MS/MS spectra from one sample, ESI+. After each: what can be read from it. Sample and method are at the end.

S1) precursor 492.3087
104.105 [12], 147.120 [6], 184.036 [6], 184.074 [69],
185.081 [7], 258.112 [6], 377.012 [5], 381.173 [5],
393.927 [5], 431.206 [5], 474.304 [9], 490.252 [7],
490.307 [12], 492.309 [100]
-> The ion is C24H47NO7P+. Observed at 3.6 min.

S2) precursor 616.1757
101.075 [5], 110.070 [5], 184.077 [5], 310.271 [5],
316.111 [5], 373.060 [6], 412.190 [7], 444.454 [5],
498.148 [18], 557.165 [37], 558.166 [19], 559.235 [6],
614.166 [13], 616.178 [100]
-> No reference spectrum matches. No formula scored well. Low-mass fragments fit 110.070 C5H8N3+. Observed at 3.6 min.

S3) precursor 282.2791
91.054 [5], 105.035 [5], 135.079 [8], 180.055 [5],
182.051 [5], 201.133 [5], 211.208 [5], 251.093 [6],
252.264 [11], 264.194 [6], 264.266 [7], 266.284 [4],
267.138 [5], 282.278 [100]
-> Tentative composition C18H36NO+. Observed at 3.8 min.

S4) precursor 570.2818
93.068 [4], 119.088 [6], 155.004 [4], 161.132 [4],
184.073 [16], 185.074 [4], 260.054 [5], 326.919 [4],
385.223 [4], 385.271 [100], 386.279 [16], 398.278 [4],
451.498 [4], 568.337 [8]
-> C28H45NO9P+; most likely C28H44NO9P as [M+H]+. No structure assigned. Observed at 3.9 min.

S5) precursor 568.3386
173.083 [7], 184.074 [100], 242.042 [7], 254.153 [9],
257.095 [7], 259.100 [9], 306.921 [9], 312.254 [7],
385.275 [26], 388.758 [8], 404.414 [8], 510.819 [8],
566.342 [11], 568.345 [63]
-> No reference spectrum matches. No formula scored well. Observed at 4.0 min.

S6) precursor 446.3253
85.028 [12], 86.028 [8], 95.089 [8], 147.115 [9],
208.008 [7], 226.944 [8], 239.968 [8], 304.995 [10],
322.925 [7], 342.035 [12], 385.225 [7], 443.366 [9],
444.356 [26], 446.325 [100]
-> Tentative composition C27H44NO4+. Observed at 4.0 min.

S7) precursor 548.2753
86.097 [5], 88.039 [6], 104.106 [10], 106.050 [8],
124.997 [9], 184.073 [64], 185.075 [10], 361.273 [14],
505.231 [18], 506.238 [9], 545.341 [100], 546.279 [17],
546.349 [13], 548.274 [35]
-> Tentative composition C27H44NNaO7P+. This ion alone may not settle the call. Much of the strong signal is not assigned to this ion. Observed at 4.0 min.

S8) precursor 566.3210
88.038 [18] <C3H6NO2+>, 104.106 [49] <C5H14NO+>, 105.109 [10], 106.047 [17],
124.999 [32], 146.985 [8], 147.117 [8] <C11H15+>, 184.071 [100],
195.116 [9] <C15H15+>, 385.272 [34] <C25H37O3+>, 507.244 [32] <C25H41NaO7P+ (loss of C3H9N)>, 508.251 [8],
550.349 [11], 566.318 [49] <C28H50NNaO7P+ precursor>
-> Tentative composition C28H50NNaO7P+. Observed at 4.1 min.

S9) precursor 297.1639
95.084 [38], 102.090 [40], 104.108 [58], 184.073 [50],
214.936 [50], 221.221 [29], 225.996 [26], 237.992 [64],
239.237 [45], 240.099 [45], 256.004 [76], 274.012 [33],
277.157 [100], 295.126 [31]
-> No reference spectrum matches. No formula scored well. Precursor loses HF to 277.157. Low-mass fragments fit 95.084 C7H11+. Observed at 4.3 min.

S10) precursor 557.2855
119.080 [13], 131.083 [14], 163.105 [14], 173.022 [12],
229.162 [13], 247.057 [23] <C6H16O8P+>, 283.239 [11] <C21H31+>, 311.235 [22] <C22H31O+>,
385.273 [100] <C25H37O3+>, 386.272 [26], 413.293 [20], 484.451 [11],
554.312 [20], 555.271 [49]
-> A weak lead: LPG 22:6, C28H45O9P, [M+H]+. Observed at 4.5 min.

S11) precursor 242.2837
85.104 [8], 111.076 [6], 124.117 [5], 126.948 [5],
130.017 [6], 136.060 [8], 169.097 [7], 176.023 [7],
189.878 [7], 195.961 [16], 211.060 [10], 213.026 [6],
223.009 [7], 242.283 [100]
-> Tentative composition C16H36N+. Observed at 4.5 min.

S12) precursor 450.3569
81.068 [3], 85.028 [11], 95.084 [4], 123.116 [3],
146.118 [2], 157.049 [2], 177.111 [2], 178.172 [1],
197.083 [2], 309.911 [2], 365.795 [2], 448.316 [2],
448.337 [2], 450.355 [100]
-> The ion is C27H48NO4+. Observed at 4.8 min.

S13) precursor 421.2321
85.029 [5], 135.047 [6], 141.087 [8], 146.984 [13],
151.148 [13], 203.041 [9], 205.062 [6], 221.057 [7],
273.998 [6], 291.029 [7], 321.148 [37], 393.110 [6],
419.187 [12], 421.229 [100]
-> The ion is C18H39NaO7P+. Observed at 4.8 min.

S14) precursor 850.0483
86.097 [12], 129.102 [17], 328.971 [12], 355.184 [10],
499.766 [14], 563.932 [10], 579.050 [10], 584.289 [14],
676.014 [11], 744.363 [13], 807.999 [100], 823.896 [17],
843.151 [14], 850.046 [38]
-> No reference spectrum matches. No formula scored well. Precursor loses C3H6 to 807.999. Low-mass fragments fit 129.102 C6H13N2O+. Observed at 4.9 min.

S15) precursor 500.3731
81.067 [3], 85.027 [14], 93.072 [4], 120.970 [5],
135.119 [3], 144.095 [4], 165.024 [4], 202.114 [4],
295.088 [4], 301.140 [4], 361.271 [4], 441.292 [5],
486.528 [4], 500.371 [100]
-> Tentative composition C31H50NO4+. Observed at 5.1 min.

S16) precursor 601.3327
89.058 [3], 133.085 [4], 165.091 [3], 177.118 [4],
184.075 [3], 261.043 [3], 335.073 [5] <C9H20O11P+>, 341.305 [100] <C21H41O3+>,
342.306 [19], 361.018 [3], 397.945 [3], 565.317 [5],
583.323 [17] <C27H52O11P+ (loss of H2O)>, 584.335 [7]
-> Probably LPI 18:0, C27H53O12P, as [M+H]+. Observed at 5.4 min.

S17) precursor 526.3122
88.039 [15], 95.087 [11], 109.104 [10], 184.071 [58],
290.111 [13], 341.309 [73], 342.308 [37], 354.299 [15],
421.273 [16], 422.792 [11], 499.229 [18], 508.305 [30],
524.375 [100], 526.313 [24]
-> Tentative composition C24H49NO9P+. Observed at 5.5 min.

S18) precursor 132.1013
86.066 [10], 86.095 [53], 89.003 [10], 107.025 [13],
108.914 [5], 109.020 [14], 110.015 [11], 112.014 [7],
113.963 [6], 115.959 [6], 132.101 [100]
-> C6H14NO2+; most likely C6H13NO2 as [M+H]+. No structure assigned. Observed at 5.7 min.

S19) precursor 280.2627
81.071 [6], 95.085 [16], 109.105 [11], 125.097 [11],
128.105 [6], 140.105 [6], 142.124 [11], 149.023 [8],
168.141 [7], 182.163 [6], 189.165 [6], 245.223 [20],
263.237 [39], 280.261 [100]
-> A weak lead: FA 18:2 amide, C18H33NO, [M+H]+. Observed at 5.9 min.

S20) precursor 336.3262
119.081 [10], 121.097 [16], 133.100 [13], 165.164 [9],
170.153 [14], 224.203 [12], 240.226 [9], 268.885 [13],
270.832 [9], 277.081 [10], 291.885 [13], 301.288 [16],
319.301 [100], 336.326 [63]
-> Tentative composition C22H42NO+. This scan alone may not settle the call. Observed at 6.0 min.

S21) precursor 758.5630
86.096 [4] <C5H12N+>, 89.059 [2], 125.000 [4], 184.073 [100] <C5H15NO4P+>,
185.078 [4], 378.159 [3], 425.259 [2], 452.897 [2],
573.511 [4], 577.519 [5], 725.573 [3], 755.513 [3],
756.549 [3], 758.563 [30] <C42H81NO8P+ precursor>
-> A weak lead: PC 34:2, C42H80NO8P, [M+H]+. This scan alone may not settle the call. Observed at 6.1 min.

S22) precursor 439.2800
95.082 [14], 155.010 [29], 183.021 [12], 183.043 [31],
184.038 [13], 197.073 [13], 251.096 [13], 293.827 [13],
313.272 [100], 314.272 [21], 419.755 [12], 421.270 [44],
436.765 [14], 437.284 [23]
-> C21H44O7P+; most likely C21H43O7P as [M+H]+. No structure assigned. Observed at 6.1 min.

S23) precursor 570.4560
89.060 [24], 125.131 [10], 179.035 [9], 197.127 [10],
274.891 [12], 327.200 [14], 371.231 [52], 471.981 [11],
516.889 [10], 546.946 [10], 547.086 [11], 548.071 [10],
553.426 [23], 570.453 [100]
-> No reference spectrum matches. No formula scored well. Precursor loses NH3 to 553.426. Low-mass fragments fit 125.131 C9H17+, 89.060 C4H9O2+. Commonly read as 89.060 (polyethylene glycol unit), though other structures fit. Observed at 6.1 min.

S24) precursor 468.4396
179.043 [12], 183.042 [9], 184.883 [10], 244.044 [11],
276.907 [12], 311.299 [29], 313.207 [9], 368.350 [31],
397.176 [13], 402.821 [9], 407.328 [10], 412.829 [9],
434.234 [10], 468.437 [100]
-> Tentative composition C29H58NO3+. Observed at 6.6 min.

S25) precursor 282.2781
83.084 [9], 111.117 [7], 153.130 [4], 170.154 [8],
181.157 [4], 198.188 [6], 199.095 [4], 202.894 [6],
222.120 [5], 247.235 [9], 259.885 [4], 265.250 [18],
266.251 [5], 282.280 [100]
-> A weak lead: FA 18:1 amide, C18H35NO, [M+H]+. Observed at 6.7 min.

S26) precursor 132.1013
86.096 [80] <C5H12N+ (loss of CH2O2)>, 88.999 [8], 111.024 [7], 112.020 [8],
113.963 [15], 115.960 [4], 121.966 [7], 132.102 [100] <C6H14NO2+ precursor>
-> C6H14NO2+; most likely C6H13NO2 as [M+H]+. No structure assigned. This scan alone may not settle the call. Observed at 6.9 min.
Possible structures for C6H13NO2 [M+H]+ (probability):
  0.27 Isoleucine, CCC(C)C(N)C(=O)O
  0.04 Leucine, CC(C)CC(N)C(=O)O
  0.03 2-(propylamino)propanoic acid, CCCNC(C)C(=O)O
  0.66 not listed

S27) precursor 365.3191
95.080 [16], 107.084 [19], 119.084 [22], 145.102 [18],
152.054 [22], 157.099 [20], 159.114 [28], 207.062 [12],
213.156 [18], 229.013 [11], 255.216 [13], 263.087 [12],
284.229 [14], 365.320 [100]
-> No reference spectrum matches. No formula scored well. Low-mass fragments fit 119.084 C9H11+. Observed at 7.2 min.

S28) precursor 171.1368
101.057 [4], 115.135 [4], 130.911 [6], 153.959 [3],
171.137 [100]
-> Tentative composition C10H19O2+. This scan alone may not settle the call. Observed at 7.3 min.

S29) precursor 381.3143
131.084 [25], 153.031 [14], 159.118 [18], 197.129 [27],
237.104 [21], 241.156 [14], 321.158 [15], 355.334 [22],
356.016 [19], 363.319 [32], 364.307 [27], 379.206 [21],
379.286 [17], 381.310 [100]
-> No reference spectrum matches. No formula scored well. Low-mass fragments fit 131.084 C10H11+. Observed at 7.3 min.

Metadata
Organism: Mus musculus
Mass spectrometer: Bruker impact HD (Q-TOF)
This injection: time: embryonic day 15.5
Dataset: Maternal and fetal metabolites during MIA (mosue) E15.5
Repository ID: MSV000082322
